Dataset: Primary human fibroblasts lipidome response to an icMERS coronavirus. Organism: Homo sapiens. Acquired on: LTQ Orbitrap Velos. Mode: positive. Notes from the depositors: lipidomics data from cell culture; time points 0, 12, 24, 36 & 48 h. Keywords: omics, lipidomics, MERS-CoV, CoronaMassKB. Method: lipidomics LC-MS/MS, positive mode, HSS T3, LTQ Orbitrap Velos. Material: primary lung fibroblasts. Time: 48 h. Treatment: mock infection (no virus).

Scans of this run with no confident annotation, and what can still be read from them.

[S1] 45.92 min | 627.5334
91.054 22 C7H7+
93.070 58 C7H9+
95.085 73 C7H11+
97.101 23 C7H13+
105.070 18 C8H9+
107.085 44 C8H11+
109.101 46 C8H13+
119.086 17 C9H11+
121.101 48 C9H13+
135.117 28 C10H15+
149.132 16 C11H17+
163.148 18 C12H19+
314.342 100
627.533 13 C41H71O4+ (precursor)
Interpretation: Ion formula probably C41H71O4+. Confidence 0.82.

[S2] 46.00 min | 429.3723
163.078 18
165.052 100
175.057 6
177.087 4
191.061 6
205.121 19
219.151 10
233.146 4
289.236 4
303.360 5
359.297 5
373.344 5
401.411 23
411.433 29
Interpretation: The ion is C29H49O2+. A better scan would help confirm this. Some main peaks are unassigned, so the spectrum may be mixed.

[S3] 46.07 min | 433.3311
95.085 9 C7H11+
98.984 61
109.101 6 C8H13+
118.123 6
123.116 6 C9H15+
135.115 5
149.023 100 C8H5O3+
151.147 4
165.091 3
168.075 3
179.069 4
316.348 4
353.905 3
383.366 4
Interpretation: Ion formula probably C27H45O4+. Confidence 0.58.
Possible structures for C27H44O4 [M+H]+ (probability): 2-O-decyl 1-O-nonyl benzene-1,2-dicarboxylate, CCCCCCCCCCOC(=O)c1ccccc1C(=O)OCCCCCCCCC: 0.16; something else: 0.84

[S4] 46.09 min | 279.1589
149.023 100 C8H5O3+
152.127 5
155.028 5
172.974 5
226.206 7
Interpretation: C16H23O4+; most likely C16H22O4 as [M+H]+. No structure assigned. Likely class: Benzene and substituted derivatives. Confidence 0.78.
Possible structures for C16H22O4 [M+H]+ (probability): Dibutyl phthalate, CCCCOC(=O)c1ccccc1C(=O)OCCCC: 0.30; Diisobutyl phthalate, CC(C)COC(=O)c1ccccc1C(=O)OCC(C)C: 0.08; Octyl hydrogen phthalate, CCCCCCCCOC(=O)c1ccccc1C(=O)O: 0.07; something else: 0.55

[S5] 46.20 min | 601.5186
93.070 25 C7H9+
95.085 74 C7H11+
97.101 20 C7H13+
107.085 18 C8H11+
109.101 52 C8H13+
121.101 41 C9H13+
123.117 27 C9H15+
135.117 44 C10H15+
154.120 79
155.124 21
265.252 19 C18H33O+
339.289 43 C21H39O3+
470.333 17
601.521 100 C39H69O4+ (precursor)
Interpretation: Ion formula probably C39H69O4+. Confidence 0.85.

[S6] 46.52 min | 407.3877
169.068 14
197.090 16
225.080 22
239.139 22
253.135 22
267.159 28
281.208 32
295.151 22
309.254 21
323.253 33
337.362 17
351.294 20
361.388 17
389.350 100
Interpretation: The ion is C27H51O2+. A better scan would help confirm this. Some main peaks are unassigned, so the spectrum may be mixed.

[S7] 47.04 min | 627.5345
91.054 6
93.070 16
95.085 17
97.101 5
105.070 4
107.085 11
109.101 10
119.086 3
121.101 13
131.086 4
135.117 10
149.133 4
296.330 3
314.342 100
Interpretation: Ion formula probably C41H71O4+. Some main peaks are unassigned, so the spectrum may be mixed.

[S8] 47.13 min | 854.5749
92.863 6
164.997 6
184.073 100 C5H15NO4P+
185.076 8
237.051 6
293.037 6 C17H10O3P+
399.730 5
463.219 7
465.803 6
475.103 5
485.198 11
573.086 7
681.638 6
767.459 83
Interpretation: Ion formula probably C43H85NO13P+. This ion alone may not settle the call. Confidence 0.62.

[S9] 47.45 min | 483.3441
109.101 1 C8H13+
171.005 3
189.015 1 C8H6NaO4+
212.238 1
226.218 1
235.236 1
299.840 1
310.311 1
329.172 12 C18H26NaO4+
343.187 11 C19H28NaO4+
371.108 1
393.345 1
464.485 1
483.344 100 C29H48NaO4+ (precursor)
Interpretation: Tentatively 2-O-(8-methylnonyl) 1-O-undecyl benzene-1,2-dicarboxylate, CCCCCCCCCCCOC(=O)c1ccccc1C(=O)OCCCCCCCC(C)C or a related isomer (C29H48O4, [M+Na]+). Confidence 0.52.
Possible structures for C29H48O4 [M+Na]+ (probability): 1-O-decyl 2-O-undecyl benzene-1,2-dicarboxylate, CCCCCCCCCCCOC(=O)c1ccccc1C(=O)OCCCCCCCCCC: 0.27; 1-O-decyl 2-O-(9-methyldecyl) benzene-1,2-dicarboxylate, CCCCCCCCCCOC(=O)c1ccccc1C(=O)OCCCCCCCCC(C)C: 0.10; CC(C)CCCCCCCCOC(=O)c1ccccc1C(=O)OCCCCCCCC(C)C: 0.07; 2-O-(8-methylnonyl) 1-O-undecyl benzene-1,2-dicarboxylate, CCCCCCCCCCCOC(=O)c1ccccc1C(=O)OCCCCCCCC(C)C: 0.05; something else: 0.51

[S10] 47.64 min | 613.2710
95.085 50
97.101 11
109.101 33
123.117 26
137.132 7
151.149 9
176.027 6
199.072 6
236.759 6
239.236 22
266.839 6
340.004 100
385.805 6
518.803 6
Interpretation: By mass alone: 151.149 C11H19+, 137.132 C10H17+, 123.117 C9H15+, 109.101 C8H13+, 97.101 C7H13+, 95.085 C7H11+.

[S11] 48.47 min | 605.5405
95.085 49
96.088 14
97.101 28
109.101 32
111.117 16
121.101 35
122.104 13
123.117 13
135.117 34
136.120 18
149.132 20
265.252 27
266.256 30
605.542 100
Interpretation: By mass alone: 149.132 C11H17+, 135.117 C10H15+, 123.117 C9H15+, 121.101 C9H13+, 111.117 C8H15+, 109.101 C8H13+, 97.101 C7H13+, 95.085 C7H11+. Tentative formulas, best first: C41H69N2O+, score 0.13.

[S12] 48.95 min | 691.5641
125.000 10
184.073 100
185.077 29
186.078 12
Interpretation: Tentatively the lipid PE-Cer 36:1;O2 (C38H77N2O6P, [M+H]+). What was isolated is the M+2 isotope of that ion. Confidence 0.54.

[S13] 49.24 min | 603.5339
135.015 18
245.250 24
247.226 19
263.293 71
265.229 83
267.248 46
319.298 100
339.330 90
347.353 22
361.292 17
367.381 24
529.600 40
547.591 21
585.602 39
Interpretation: Ion formula probably C39H71O4+. Some main peaks are unassigned, so the spectrum may be mixed.

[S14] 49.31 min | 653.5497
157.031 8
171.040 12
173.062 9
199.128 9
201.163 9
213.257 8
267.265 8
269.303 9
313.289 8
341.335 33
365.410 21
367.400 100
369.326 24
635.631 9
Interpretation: The ion is C43H73O4+. A better scan would help confirm this. Some main peaks are unassigned, so the spectrum may be mixed.

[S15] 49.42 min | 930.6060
93.125 4
130.043 4
184.073 11 C5H15NO4P+
221.816 5
286.990 100
305.000 7
350.327 5
461.176 4
599.464 5
830.616 5 C49H84NO9+
907.750 5
Interpretation: Tentatively the lipid PI 40:5 (C49H85O13P, [M+NH4]+). Confidence 0.52.

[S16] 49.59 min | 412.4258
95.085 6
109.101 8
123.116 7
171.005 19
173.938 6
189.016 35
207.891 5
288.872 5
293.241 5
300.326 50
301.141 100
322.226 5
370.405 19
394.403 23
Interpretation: By mass alone: 109.101 C8H13+, 95.085 C7H11+.

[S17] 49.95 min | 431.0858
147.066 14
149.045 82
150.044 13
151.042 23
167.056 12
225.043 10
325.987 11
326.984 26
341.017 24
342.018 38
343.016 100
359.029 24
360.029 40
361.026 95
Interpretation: Reads as metal adduct ion. Confidence 0.54.

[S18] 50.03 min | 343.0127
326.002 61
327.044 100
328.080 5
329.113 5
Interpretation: Reads as inorganic or metal-containing ion. A better scan would help confirm this. Confidence 0.77.

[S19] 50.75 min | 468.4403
123.117 2
311.295 12 C20H39O2+
328.321 15 C20H42NO2+
368.352 62 C23H46NO2+
412.379 3 C25H50NO3+
468.441 100 C29H58NO3+ (precursor)
Interpretation: Tentatively CCCCCCCCCCCCCCCCCC(=O)OCCN1C(C)(C)CC(O)CC1(C)C or a related isomer (C29H57NO3, [M+H]+). Confidence 0.58.
Possible structures for C29H57NO3 [M+H]+ (probability): CCCCCCCCCCCCCCCCCC(=O)OCCN1C(C)(C)CC(O)CC1(C)C: 0.58; something else: 0.42

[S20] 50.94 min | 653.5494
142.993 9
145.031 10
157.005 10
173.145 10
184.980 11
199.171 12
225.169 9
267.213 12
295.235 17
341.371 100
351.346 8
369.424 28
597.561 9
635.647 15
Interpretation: The ion is C43H73O4+. A better scan would help confirm this. Some main peaks are unassigned, so the spectrum may be mixed.

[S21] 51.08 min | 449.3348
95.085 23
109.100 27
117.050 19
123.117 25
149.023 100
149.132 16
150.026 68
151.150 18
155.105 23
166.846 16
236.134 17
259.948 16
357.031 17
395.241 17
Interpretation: By mass alone: 149.132 C11H17+, 123.117 C9H15+, 109.100 C8H13+, 95.085 C7H11+.

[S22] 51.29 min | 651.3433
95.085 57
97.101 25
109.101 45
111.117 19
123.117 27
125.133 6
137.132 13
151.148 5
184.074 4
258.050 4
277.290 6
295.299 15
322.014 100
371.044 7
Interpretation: By mass alone: 151.148 C11H19+, 137.132 C10H17+, 125.133 C9H17+, 123.117 C9H15+, 111.117 C8H15+, 109.101 C8H13+, 97.101 C7H13+, 95.085 C7H11+.

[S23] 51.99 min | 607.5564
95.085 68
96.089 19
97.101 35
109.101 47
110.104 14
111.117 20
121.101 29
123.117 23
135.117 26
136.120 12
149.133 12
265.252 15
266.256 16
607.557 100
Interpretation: By mass alone: 149.133 C11H17+, 135.117 C10H15+, 123.117 C9H15+, 121.101 C9H13+, 111.117 C8H15+, 109.101 C8H13+, 97.101 C7H13+, 95.085 C7H11+. Tentative formulas, best first: C41H71N2O+, score 0.15.

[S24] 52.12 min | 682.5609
252.269 13 C17H34N+
256.264 2
264.269 100 C18H34N+
265.272 7
282.279 12 C18H36NO+
490.499 2
502.499 3
504.515 5 C34H66NO+
520.509 4 C34H66NO2+
Interpretation: Tentatively the lipid HexCer 34:1;O2 (C40H77NO8, [M+H-H2O]+). Confidence 0.53.

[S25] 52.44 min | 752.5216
95.085 4 C7H11+
119.085 4 C9H11+
121.101 4 C9H13+
146.982 60 C2H5NaO4P+
184.073 33
203.180 6 C15H23+
251.237 4 C17H31O+
325.274 31 C20H37O3+
547.472 37
568.506 8
569.454 100
611.503 40
693.441 18
752.518 6 C40H76NNaO8P+ (precursor)
Interpretation: Ion formula probably C40H76NNaO8P+. Confidence 0.54.

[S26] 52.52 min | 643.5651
145.065 10 C10H9O+
187.174 9
189.172 10
191.074 22
247.230 9
267.231 33 C17H31O2+
285.320 49
303.314 14
341.305 81 C21H41O3+
359.350 100 C22H47O3+
569.648 11
587.547 12
625.613 33
626.432 44
Interpretation: Ion formula probably C42H75O4+. Confidence 0.61.

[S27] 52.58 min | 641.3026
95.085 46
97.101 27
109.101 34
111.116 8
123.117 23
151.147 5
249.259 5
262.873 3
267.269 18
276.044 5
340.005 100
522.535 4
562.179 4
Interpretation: By mass alone: 123.117 C9H15+, 111.116 C8H15+, 109.101 C8H13+, 97.101 C7H13+, 95.085 C7H11+.

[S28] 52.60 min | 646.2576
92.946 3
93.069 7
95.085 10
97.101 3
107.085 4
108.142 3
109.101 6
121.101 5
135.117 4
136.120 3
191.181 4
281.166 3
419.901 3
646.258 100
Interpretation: By mass alone: 135.117 C10H15+, 121.101 C9H13+, 109.101 C8H13+, 107.085 C8H11+, 97.101 C7H13+, 95.085 C7H11+, 93.069 C7H9+.

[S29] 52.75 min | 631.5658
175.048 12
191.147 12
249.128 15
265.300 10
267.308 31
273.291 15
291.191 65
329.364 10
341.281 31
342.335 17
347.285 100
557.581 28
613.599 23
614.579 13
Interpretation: The ion is C41H75O4+. A better scan would help confirm this.
